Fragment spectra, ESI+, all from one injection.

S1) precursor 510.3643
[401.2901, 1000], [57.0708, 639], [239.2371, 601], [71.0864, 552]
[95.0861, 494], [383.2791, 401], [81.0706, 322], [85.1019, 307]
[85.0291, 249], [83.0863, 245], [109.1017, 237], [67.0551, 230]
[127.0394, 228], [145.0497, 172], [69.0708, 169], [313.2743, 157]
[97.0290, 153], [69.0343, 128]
[M+NH4]+ of C25H48O9; a weak lead is CCCCCCCCCCCCCCCC(=O)OCC1OC(OCC(O)CO)C(O)C(O)C1O or something close to it. Estimated probability 0.51. CE 27.5.
Peak formulas, by exact mass: 401.2901 C22H41O6+ loss of C3H11NO3; 383.2791 C22H39O5+ loss of C3H13NO4; 313.2743 C19H37O3+ loss of C6H15NO6; 239.2371 C16H31O+; 145.0497 C6H9O4+; 127.0394 C6H7O3+; 109.1017 C8H13+; 97.0290 C5H5O2+; 95.0861 C7H11+; 85.1019 C6H13+; 85.0291 C4H5O2+; 83.0863 C6H11+; 81.0706 C6H9+; 71.0864 C5H11+; 69.0708 C5H9+; 69.0343 C4H5O+; 67.0551 C5H7+; 57.0708 C4H9+
Candidates for C25H48O9 [M+NH4]+, with the chance of each: 0.23 CCCCCCCCCCCCCCCC(=O)OCC1OC(OCC(O)CO)C(O)C(O)C1O; 0.77 other

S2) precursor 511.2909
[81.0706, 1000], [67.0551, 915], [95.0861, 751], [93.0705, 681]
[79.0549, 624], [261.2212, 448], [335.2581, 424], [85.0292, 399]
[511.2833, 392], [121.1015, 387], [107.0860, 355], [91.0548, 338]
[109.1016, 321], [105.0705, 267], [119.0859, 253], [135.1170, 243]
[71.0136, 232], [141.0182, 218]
Ion formula probably C27H43O9+. Estimated probability 0.81. CE 27.5.
Peak formulas, by exact mass: 335.2581 C21H35O3+ loss of C6H8O6; 261.2212 C18H29O+; 141.0182 C6H5O4+; 135.1170 C10H15+; 121.1015 C9H13+; 119.0859 C9H11+; 109.1016 C8H13+; 107.0860 C8H11+; 105.0705 C8H9+; 95.0861 C7H11+; 93.0705 C7H9+; 91.0548 C7H7+; 85.0292 C4H5O2+; 81.0706 C6H9+; 79.0549 C6H7+; 71.0136 C3H3O2+; 67.0551 C5H7+

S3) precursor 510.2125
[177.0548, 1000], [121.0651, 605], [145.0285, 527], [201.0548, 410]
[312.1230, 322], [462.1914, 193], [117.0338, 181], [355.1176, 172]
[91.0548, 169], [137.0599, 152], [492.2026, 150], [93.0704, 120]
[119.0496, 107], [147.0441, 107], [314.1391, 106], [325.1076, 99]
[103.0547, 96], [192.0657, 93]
[M+H]+ of C28H31NO8, probably Erythro-canabisine H, COc1cc(C(O)C(CO)Oc2ccc(C=CC(=O)NCCc3ccc(O)cc3)cc2OC)ccc1O. Class: Lignan glycosides. Estimated probability 0.74. CE 27.5.
Peak formulas, by exact mass: 492.2026 C28H30NO7+ loss of H2O; 462.1914 C27H28NO6+ loss of CH4O2; 355.1176 C20H19O6+ loss of C8H13NO2; 325.1076 C19H17O5+ loss of C9H15NO3; 314.1391 C18H20NO4+ (*Oc1ccc(C=CC(=O)NCCc2ccc(O)cc2)cc1OC); 312.1230 C18H18NO4+ (*Oc1ccc(C=CC(=O)NCCc2ccc(O)cc2)cc1OC); 201.0548 C12H9O3+; 192.0657 C10H10NO3+; 177.0548 C10H9O3+ feruloyl acylium; 147.0441 C9H7O2+ coumaroyl acylium; 145.0285 C9H5O2+; 137.0599 C8H9O2+; 121.0651 C8H9O+ (*CCc1ccc(O)cc1); 119.0496 C8H7O+; 117.0338 C8H5O+; 103.0547 C8H7+; 93.0704 C7H9+; 91.0548 C7H7+ benzyl/tropylium
Candidates for C28H31NO8 [M+H]+, with the chance of each: 0.74 Erythro-canabisine H, COc1cc(C(O)C(CO)Oc2ccc(C=CC(=O)NCCc3ccc(O)cc3)cc2OC)ccc1O; 0.26 other

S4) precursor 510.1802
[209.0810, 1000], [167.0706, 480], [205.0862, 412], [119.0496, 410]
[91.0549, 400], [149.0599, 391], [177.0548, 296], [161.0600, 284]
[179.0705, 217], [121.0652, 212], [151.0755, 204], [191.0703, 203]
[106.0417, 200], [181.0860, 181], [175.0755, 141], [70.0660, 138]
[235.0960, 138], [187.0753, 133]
C24H32NO9S+; most likely C24H31NO9S as [M+H]+. No structure assigned. Estimated probability 0.77. CE 27.5.
Peak formulas, by exact mass: 209.0810 C11H13O4+; 205.0862 C12H13O3+; 191.0703 C11H11O3+; 187.0753 C12H11O2+; 181.0860 C10H13O3+; 179.0705 C10H11O3+; 177.0548 C10H9O3+; 175.0755 C11H11O2+; 167.0706 C9H11O3+; 161.0600 C10H9O2+; 151.0755 C9H11O2+; 149.0599 C9H9O2+; 121.0652 C8H9O+; 119.0496 C8H7O+; 106.0417 C7H6O+•; 91.0549 C7H7+; 70.0660 C4H8N+
Candidates for C24H31NO9S [M+H]+, with the chance of each: 0.11 COc1cc(C=CCO)ccc1OC(CO)C(SCC(N)C(=O)O)c1cc(OC)c(O)c(OC)c1 (in silico); 0.04 COc1cc(C(SCC(N)C(=O)O)C(CO)Oc2c(OC)cc(C=CCO)cc2OC)ccc1O (in silico); 0.85 other

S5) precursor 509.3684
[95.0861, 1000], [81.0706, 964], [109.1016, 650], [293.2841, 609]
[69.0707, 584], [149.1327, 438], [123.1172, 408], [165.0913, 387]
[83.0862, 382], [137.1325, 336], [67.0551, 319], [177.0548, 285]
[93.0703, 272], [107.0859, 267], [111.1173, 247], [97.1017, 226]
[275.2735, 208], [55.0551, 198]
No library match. No confident formula. By mass alone: 149.1327 C11H17+, 137.1325 C10H17+, 123.1172 C9H15+, 111.1173 C8H15+, 109.1016 C8H13+, 107.0859 C8H11+, 97.1017 C7H13+, 95.0861 C7H11+, 93.0703 C7H9+, 83.0862 C6H11+, 81.0706 C6H9+. CE 27.5.

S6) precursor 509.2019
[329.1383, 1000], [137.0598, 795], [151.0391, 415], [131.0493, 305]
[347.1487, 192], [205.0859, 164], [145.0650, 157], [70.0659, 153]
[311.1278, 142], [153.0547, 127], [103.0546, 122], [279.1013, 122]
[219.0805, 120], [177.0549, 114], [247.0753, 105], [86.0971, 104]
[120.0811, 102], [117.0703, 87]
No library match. No confident formula. Precursor loses C6H10O5 to 347.1487, C6H12O6 to 329.1383. By mass alone: 153.0547 C8H9O3+, 120.0811 C8H10N+, 117.0703 C9H9+, 103.0546 C8H7+, 86.0971 C5H12N+. CE 27.5.

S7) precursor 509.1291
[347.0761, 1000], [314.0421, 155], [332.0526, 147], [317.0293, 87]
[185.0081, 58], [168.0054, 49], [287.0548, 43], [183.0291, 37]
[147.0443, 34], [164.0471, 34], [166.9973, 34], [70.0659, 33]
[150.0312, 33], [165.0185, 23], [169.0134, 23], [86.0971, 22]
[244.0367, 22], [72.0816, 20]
[M+H]+ of C23H24O13; a weak lead is COc1cc(-c2oc3c(OC)c(OC4OC(CO)C(O)C(O)C4O)cc(O)c3c(=O)c2O)ccc1O or something close to it. Class: Flavonoids. Estimated probability 0.51. CE 27.5.
Peak formulas, by exact mass: 347.0761 C17H15O8+ loss of C6H10O5; 332.0526 C16H12O8+•; 317.0293 C15H9O8+ loss of C8H16O5; 314.0421 C16H10O7+•; 287.0548 C15H11O6+; 185.0081 C7H5O6+

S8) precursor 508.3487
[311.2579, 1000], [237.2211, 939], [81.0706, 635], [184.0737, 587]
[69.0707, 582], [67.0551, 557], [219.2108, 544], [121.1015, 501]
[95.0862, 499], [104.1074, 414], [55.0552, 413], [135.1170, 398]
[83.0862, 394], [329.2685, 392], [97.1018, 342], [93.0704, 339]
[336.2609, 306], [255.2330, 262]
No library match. Formula candidates: C25H50NO9+ (80% of fragment height). Under C25H50NO9+: assigned ions: 329.2685 C19H37O4+, 311.2579 C19H35O3+, 255.2330 C16H31O2+, 237.2211 C16H29O+, 219.2108 C16H27+, 135.1170 C10H15+, 121.1015 C9H13+, 97.1018 C7H13+, 95.0862 C7H11+, 93.0704 C7H9+, 83.0862 C6H11+, 81.0706 C6H9+, 69.0707 C5H9+, 67.0551 C5H7+, 55.0552 C4H7+. CE 27.5.

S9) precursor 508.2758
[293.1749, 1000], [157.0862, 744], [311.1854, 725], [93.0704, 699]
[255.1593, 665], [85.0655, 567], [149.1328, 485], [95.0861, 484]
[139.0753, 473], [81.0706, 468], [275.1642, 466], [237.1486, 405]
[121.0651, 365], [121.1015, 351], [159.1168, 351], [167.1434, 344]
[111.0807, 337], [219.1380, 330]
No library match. Formula candidates: C23H42NO11+ (88% of fragment height). Under C23H42NO11+: assigned ions: 311.1854 C17H27O5+, 275.1642 C17H23O3+, 255.1593 C14H23O4+, 237.1486 C14H21O3+, 219.1380 C14H19O2+, 167.1434 C11H19O+, 159.1168 C12H15+, 157.0862 C8H13O3+, 149.1328 C11H17+, 139.0753 C8H11O2+, 121.1015 C9H13+, 121.0651 C8H9O+, 111.0807 C7H11O+, 95.0861 C7H11+, 93.0704 C7H9+, 85.0655 C5H9O+, 81.0706 C6H9+. CE 27.5.

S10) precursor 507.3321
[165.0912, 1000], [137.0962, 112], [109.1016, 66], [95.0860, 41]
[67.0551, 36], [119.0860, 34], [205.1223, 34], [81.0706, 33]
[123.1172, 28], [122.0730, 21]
Ion formula probably C29H47O7+. Estimated probability 0.87. CE 27.5.
Peak formulas, by exact mass: 165.0912 C10H13O2+; 137.0962 C9H13O+; 109.1016 C8H13+; 95.0860 C7H11+

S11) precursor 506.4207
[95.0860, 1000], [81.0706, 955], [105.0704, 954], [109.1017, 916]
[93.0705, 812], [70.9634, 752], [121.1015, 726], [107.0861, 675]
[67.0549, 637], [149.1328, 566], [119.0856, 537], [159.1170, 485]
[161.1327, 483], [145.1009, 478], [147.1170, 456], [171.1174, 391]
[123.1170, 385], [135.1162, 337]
C31H56NO4+; most likely C31H52O4 as [M+NH4]+. No structure assigned. Estimated probability 0.80. CE 27.5.
Peak formulas, by exact mass: 171.1174 C13H15+; 161.1327 C12H17+; 159.1170 C12H15+; 149.1328 C11H17+; 147.1170 C11H15+; 145.1009 C11H13+; 135.1162 C10H15+; 123.1170 C9H15+; 121.1015 C9H13+; 119.0856 C9H11+; 109.1017 C8H13+; 107.0861 C8H11+; 105.0704 C8H9+; 95.0860 C7H11+; 93.0705 C7H9+; 81.0706 C6H9+; 67.0549 C5H7+

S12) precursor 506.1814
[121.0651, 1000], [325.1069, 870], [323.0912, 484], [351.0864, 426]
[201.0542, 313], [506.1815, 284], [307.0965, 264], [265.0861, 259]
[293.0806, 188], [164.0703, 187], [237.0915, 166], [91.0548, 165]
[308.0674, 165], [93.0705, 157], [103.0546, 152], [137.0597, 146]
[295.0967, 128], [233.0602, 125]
C28H28NO8+; most likely C28H27NO8 as [M+H]+. No structure assigned. Estimated probability 0.79. CE 27.5.
Peak formulas, by exact mass: 506.1815 C28H28NO8+ precursor; 351.0864 C20H15O6+ loss of C8H13NO2; 325.1069 C19H17O5+ loss of C9H11NO3; 323.0912 C19H15O5+ loss of C9H13NO3; 307.0965 C19H15O4+ loss of C9H13NO4; 295.0967 C18H15O4+; 293.0806 C18H13O4+; 265.0861 C17H13O3+; 237.0915 C16H13O2+; 233.0602 C16H9O2+; 201.0542 C12H9O3+; 164.0703 C9H10NO2+; 137.0597 C8H9O2+; 121.0651 C8H9O+; 103.0546 C8H7+; 93.0705 C7H9+; 91.0548 C7H7+

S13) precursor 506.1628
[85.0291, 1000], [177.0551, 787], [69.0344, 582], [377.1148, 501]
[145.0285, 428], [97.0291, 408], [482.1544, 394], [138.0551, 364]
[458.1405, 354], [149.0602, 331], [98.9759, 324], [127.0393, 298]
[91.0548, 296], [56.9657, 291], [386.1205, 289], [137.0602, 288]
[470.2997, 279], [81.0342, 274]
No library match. No confident formula. By mass alone: 138.0551 C7H8NO2+, 137.0602 C8H9O2+, 127.0393 C6H7O3+, 97.0291 C5H5O2+, 91.0548 C7H7+, 85.0291 C4H5O2+, 81.0342 C5H5O+. Commonly read as 91.0548 (benzyl or tropylium), though other structures fit. CE 27.5.

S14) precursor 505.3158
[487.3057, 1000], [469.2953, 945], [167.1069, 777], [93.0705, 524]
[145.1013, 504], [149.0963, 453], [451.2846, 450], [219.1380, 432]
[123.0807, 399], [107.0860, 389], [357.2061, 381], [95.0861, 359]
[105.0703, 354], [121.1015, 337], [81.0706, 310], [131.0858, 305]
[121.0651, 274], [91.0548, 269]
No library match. No confident formula. Precursor loses H2O to 487.3057, 2 H2O to 469.2953, 3 H2O to 451.2846. By mass alone: 149.0963 C10H13O+, 145.1013 C11H13+, 131.0858 C10H11+, 123.0807 C8H11O+, 121.1015 C9H13+, 121.0651 C8H9O+, 107.0860 C8H11+, 105.0703 C8H9+, 95.0861 C7H11+, 93.0705 C7H9+, 91.0548 C7H7+. Commonly read as 91.0548 (benzyl or tropylium), though other structures fit. CE 27.5.

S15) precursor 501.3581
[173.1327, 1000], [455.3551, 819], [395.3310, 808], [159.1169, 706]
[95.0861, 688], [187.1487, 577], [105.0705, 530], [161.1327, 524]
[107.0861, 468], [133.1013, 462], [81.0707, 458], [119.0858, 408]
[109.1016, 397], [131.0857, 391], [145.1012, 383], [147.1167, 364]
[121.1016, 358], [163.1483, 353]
C31H49O5+; most likely C31H48O5 as [M+H]+. No structure assigned. Class: Prenol lipids. Estimated probability 0.90. CE 27.5.
Peak formulas, by exact mass: 395.3310 C28H43O+ loss of C3H6O4; 187.1487 C14H19+; 173.1327 C13H17+; 163.1483 C12H19+; 161.1327 C12H17+; 159.1169 C12H15+; 147.1167 C11H15+; 145.1012 C11H13+; 133.1013 C10H13+; 131.0857 C10H11+; 121.1016 C9H13+; 119.0858 C9H11+; 109.1016 C8H13+; 107.0861 C8H11+; 105.0705 C8H9+; 95.0861 C7H11+; 81.0707 C6H9+

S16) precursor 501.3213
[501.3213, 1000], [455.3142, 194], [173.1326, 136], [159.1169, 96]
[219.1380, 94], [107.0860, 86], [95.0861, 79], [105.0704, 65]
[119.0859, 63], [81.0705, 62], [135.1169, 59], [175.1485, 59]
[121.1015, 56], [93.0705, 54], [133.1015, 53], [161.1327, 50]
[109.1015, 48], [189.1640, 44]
C30H45O6+; most likely C30H44O6 as [M+H]+. No structure assigned. Estimated probability 0.99. CE 27.5.
Peak formulas, by exact mass: 501.3213 C30H45O6+ precursor; 219.1380 C14H19O2+; 189.1640 C14H21+; 175.1485 C13H19+; 173.1326 C13H17+; 161.1327 C12H17+; 159.1169 C12H15+; 135.1169 C10H15+; 133.1015 C10H13+; 121.1015 C9H13+; 119.0859 C9H11+; 109.1015 C8H13+; 107.0860 C8H11+; 105.0704 C8H9+; 95.0861 C7H11+; 93.0705 C7H9+; 81.0705 C6H9+

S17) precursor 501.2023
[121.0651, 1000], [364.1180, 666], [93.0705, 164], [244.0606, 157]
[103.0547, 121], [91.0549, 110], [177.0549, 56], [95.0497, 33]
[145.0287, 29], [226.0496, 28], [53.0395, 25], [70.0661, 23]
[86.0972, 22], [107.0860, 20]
Ion formula probably C29H29N2O6+. Estimated probability 0.87. CE 27.5.
Peak formulas, by exact mass: 364.1180 C21H18NO5+ loss of C8H11NO; 244.0606 C13H10NO4+; 177.0549 C10H9O3+; 121.0651 C8H9O+; 103.0547 C8H7+; 93.0705 C7H9+; 91.0549 C7H7+

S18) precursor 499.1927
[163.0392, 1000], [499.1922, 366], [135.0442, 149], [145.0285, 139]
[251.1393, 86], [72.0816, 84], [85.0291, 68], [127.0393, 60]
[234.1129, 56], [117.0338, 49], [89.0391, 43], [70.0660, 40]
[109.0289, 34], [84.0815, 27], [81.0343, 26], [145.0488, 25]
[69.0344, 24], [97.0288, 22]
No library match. Formula candidates: C22H31N2O11+ (76% of fragment height). Under C22H31N2O11+: peaks explained: 251.1393 C13H19N2O3+, 234.1129 C13H16NO3+, 163.0392 C9H7O3+, 145.0285 C9H5O2+, 135.0442 C8H7O2+, 127.0393 C6H7O3+, 117.0338 C8H5O+, 89.0391 C7H5+, 85.0291 C4H5O2+, 72.0816 C4H10N+, 70.0660 C4H8N+. CE 27.5.

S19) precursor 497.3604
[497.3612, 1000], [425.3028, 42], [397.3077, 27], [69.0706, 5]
Ion formula probably C30H50NaO4+. Estimated probability 0.84. CE 27.5.
Peak formulas, by exact mass: 497.3612 C30H50NaO4+ precursor; 425.3028 C26H42NaO3+ loss of C4H8O; 397.3077 C25H42NaO2+ loss of C5H8O2; 69.0706 C5H9+

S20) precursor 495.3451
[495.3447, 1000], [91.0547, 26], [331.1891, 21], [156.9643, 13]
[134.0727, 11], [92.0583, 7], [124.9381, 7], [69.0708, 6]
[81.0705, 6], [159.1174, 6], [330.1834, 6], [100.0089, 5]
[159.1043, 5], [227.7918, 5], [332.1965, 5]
Ion formula probably C30H48NaO4+. Estimated probability 0.55. CE 27.5.
Peak formulas, by exact mass: 495.3447 C30H48NaO4+ precursor; 332.1965 C18H29NaO4+•; 331.1891 C18H28NaO4+ loss of C12H20; 159.1174 C12H15+; 134.0727 C9H10O+•; 91.0547 C7H7+; 81.0705 C6H9+; 69.0708 C5H9+

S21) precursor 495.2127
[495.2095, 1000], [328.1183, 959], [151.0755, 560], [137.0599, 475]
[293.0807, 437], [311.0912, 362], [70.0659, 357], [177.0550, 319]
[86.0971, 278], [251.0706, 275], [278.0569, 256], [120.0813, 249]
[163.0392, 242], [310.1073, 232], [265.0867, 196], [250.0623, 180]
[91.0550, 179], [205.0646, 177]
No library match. Formula candidates: C27H31N2O7+ (82% of fragment height). Under C27H31N2O7+: main product ions: 328.1183 C18H18NO5+, 311.0912 C18H15O5+, 310.1073 C18H16NO4+, 293.0807 C18H13O4+, 265.0867 C17H13O3+, 251.0706 C16H11O3+, 205.0646 C15H9O+, 177.0550 C10H9O3+, 163.0392 C9H7O3+, 151.0755 C9H11O2+, 137.0599 C8H9O2+, 120.0813 C8H10N+, 91.0550 C7H7+, 86.0971 C5H12N+, 70.0659 C4H8N+. CE 27.5.

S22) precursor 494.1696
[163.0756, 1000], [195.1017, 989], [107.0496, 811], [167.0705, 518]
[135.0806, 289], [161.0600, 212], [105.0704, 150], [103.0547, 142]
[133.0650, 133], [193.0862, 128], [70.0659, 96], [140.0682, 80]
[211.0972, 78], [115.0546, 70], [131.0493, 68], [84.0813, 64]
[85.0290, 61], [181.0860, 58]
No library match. Formula candidates: C20H32NO11S+ (93% of fragment height). By mass alone: 135.0806 C9H11O+, 115.0546 C9H7+, 107.0496 C7H7O+, 105.0704 C8H9+, 103.0547 C8H7+, 85.0290 C4H5O2+, 84.0813 C5H10N+. CE 27.5.

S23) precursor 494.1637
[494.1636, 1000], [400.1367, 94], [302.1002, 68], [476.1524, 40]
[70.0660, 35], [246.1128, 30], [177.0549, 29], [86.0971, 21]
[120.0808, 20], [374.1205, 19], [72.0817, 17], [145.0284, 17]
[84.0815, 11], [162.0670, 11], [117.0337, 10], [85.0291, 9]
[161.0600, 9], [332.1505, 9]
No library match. Formula candidates: C21H29NNaO11+ (85% of fragment height); C27H28NO6S+ (85% of fragment height). The first would be C21H29NO11 as [M+Na]+. Under C21H29NNaO11+: peaks explained: 476.1524 C21H27NNaO10+, 400.1367 C19H23NNaO7+, 332.1505 C18H22NO5+, 302.1002 C14H17NNaO5+, 246.1128 C14H16NO3+, 177.0549 C10H9O3+, 161.0600 C10H9O2+, 145.0284 C9H5O2+, 120.0808 C8H10N+, 117.0337 C8H5O+, 86.0971 C5H12N+, 85.0291 C4H5O2+, 84.0815 C5H10N+, 72.0817 C4H10N+, 70.0660 C4H8N+. CE 27.5.

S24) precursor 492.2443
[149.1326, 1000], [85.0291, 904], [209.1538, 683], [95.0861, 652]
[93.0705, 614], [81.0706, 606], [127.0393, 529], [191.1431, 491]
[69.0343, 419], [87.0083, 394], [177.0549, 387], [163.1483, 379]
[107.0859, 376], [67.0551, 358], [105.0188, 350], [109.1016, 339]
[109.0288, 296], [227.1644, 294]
C22H38NO11+; most likely C22H34O11 as [M+NH4]+. No structure assigned. Estimated probability 0.74. CE 27.5.
Peak formulas, by exact mass: 227.1644 C13H23O3+; 209.1538 C13H21O2+; 191.1431 C13H19O+; 177.0549 C10H9O3+; 163.1483 C12H19+; 149.1326 C11H17+; 127.0393 C6H7O3+; 109.1016 C8H13+; 109.0288 C6H5O2+; 107.0859 C8H11+; 105.0188 C3H5O4+; 95.0861 C7H11+; 93.0705 C7H9+; 87.0083 C3H3O3+; 85.0291 C4H5O2+; 81.0706 C6H9+; 69.0343 C4H5O+; 67.0551 C5H7+

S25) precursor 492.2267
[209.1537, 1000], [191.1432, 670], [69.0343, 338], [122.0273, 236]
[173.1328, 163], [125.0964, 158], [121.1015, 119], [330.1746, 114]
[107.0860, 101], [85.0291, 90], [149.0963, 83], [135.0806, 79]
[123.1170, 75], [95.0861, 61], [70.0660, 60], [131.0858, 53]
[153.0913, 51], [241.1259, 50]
C22H38NO9S+; most likely C22H37NO9S as [M+H]+. No structure assigned. Estimated probability 0.76. CE 27.5.
Peak formulas, by exact mass: 330.1746 C16H28NO4S+ loss of C6H10O5; 241.1259 C13H21O2S+; 209.1537 C13H21O2+; 191.1432 C13H19O+; 173.1328 C13H17+; 153.0913 C9H13O2+; 149.0963 C10H13O+; 135.0806 C9H11O+; 131.0858 C10H11+; 125.0964 C8H13O+; 123.1170 C9H15+; 122.0273 C3H8NO2S+; 121.1015 C9H13+; 107.0860 C8H11+; 95.0861 C7H11+; 85.0291 C4H5O2+; 70.0660 C4H8N+; 69.0343 C4H5O+

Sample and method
Source given for the study: Bassia scoparia
Acquired on: Q Exactive
Data set: Reference metabolome of Bassia scoparia, several tissues, redundant spectra removed
